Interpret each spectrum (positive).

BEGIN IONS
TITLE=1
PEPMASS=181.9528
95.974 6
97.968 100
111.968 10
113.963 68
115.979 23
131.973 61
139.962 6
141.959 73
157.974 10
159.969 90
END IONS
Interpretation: Reads as inorganic or metal-containing ion. (p = 0.80). Retention time: 901 s.

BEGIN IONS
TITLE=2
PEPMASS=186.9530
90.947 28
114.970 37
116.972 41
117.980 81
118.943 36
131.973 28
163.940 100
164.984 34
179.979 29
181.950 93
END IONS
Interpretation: Reads as inorganic or metal-containing ion. (p = 0.80). Retention time: 899 s.

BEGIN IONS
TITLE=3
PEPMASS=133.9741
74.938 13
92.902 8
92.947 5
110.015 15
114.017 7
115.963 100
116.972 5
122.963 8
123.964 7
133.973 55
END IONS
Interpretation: Reads as inorganic or metal-containing ion. (p = 0.80). Retention time: 887 s.

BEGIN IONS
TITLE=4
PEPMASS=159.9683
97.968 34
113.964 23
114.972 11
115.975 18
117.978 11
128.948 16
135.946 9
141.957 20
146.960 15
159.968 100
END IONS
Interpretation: Ion formula probably C4H2NO4S+. A better scan would help confirm this. Retention time: 889 s.

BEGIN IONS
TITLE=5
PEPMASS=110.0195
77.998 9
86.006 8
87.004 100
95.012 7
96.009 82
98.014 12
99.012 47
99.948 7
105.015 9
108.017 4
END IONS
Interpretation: Probably not a sample metabolite as such: magnesium adduct ion, MgC2H7O2Na+. (p = 0.81). Retention time: 893 s.

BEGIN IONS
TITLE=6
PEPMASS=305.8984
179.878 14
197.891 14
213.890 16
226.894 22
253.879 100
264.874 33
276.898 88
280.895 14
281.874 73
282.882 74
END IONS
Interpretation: Reads as inorganic or metal-containing ion. (p = 0.80). Retention time: 897 s.

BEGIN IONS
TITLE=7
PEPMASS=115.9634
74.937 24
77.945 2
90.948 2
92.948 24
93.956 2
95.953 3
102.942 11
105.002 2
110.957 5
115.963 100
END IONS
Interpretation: Reads as inorganic or metal-containing ion. (p = 0.80). Retention time: 887 s.

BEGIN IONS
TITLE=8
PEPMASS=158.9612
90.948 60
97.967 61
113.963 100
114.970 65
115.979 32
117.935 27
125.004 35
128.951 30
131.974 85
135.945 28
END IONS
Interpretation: Reads as inorganic or metal-containing ion. (p = 0.80). Retention time: 899 s.

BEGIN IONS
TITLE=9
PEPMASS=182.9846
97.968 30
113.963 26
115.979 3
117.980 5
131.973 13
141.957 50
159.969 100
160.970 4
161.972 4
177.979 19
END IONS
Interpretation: Reads as inorganic or metal-containing ion. (p = 0.80). Retention time: 890 s.

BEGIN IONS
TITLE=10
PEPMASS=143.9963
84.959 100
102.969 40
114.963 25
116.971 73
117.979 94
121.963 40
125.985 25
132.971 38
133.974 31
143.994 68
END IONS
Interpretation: Reads as inorganic or metal-containing ion. (p = 0.80). Retention time: 889 s.

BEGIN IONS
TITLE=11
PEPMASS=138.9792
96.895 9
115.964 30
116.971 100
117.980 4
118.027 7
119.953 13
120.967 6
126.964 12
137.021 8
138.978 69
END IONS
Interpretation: Reads as inorganic or metal-containing ion. (p = 0.80). Retention time: 886 s.

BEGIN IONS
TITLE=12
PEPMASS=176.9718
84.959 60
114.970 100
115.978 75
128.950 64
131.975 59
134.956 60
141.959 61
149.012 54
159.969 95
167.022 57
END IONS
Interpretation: Ion formula probably CH7O6P2+. Some main peaks are unassigned, so the spectrum may be mixed. Retention time: 899 s.

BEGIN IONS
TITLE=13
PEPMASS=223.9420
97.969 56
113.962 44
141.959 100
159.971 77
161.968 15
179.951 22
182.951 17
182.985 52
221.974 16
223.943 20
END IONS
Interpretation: Reads as inorganic or metal-containing ion. A better scan would help confirm this. (p = 0.65). Retention time: 902 s.

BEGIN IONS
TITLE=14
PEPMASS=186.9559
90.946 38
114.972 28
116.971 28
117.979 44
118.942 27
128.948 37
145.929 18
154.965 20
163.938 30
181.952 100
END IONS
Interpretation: Reads as inorganic or metal-containing ion. A better scan would help confirm this. (p = 0.78). Retention time: 900 s.

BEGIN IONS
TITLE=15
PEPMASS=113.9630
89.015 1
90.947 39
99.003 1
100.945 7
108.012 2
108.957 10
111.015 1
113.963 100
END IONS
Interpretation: Reads as inorganic or metal-containing ion. (p = 0.80). Retention time: 892 s.

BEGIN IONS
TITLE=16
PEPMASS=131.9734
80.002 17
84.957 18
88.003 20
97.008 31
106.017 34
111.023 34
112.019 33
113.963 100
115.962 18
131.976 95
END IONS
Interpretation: Probably not a sample metabolite as such: iron adduct ion, FeC2H6NO2+. A better scan would help confirm this. (p = 0.92). Retention time: 890 s.

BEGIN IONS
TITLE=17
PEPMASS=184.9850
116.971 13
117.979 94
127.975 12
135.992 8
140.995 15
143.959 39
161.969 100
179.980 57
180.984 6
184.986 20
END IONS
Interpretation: Reads as inorganic or metal-containing ion. (p = 0.80). Retention time: 886 s.

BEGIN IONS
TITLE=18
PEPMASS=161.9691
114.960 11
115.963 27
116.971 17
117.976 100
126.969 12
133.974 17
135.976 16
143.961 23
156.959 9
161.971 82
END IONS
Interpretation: Reads as inorganic or metal-containing ion. (p = 0.80). Retention time: 887 s.

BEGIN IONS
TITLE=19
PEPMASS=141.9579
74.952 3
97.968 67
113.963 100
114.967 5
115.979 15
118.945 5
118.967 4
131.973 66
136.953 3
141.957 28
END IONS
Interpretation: Reads as inorganic or metal-containing ion. (p = 0.80). Retention time: 894 s.

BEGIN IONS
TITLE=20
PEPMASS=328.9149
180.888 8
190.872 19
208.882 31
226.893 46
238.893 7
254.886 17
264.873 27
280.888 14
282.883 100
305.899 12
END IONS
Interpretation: Reads as inorganic or metal-containing ion. (p = 0.80). Retention time: 897 s.

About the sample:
Sample origin: Mus musculus
Instrument: maXis
Study: CalTech murine model autism study
Accession: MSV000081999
